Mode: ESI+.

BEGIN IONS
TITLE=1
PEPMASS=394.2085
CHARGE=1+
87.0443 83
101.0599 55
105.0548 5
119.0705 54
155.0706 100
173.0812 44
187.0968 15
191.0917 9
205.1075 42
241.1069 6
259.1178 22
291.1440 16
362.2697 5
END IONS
Low-mass fragments fit 173.0812 C8H13O4+, 155.0706 C8H11O3+, 119.0705 C5H11O3+, 105.0548 C4H9O3+, 101.0599 C5H9O2+, 87.0443 C4H7O2+. Eluted at 7.5 min.

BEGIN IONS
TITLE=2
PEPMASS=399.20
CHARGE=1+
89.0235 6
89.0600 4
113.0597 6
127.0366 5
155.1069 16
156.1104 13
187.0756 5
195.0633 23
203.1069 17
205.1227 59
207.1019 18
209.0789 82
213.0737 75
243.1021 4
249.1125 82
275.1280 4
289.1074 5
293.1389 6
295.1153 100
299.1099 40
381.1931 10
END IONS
Low-mass fragments fit 155.1069 C9H15O2+, 113.0597 C6H9O2+, 89.0235 C3H5O3+. Eluted at 7.5 min.

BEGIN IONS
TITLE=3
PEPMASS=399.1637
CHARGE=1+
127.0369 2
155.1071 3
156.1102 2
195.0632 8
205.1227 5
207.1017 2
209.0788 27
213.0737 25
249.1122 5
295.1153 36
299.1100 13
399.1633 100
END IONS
Low-mass fragments fit 155.1071 C9H15O2+. Eluted at 7.5 min.

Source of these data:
Source given for the study: environmental samples
MS platform: Q Exactive
Sample: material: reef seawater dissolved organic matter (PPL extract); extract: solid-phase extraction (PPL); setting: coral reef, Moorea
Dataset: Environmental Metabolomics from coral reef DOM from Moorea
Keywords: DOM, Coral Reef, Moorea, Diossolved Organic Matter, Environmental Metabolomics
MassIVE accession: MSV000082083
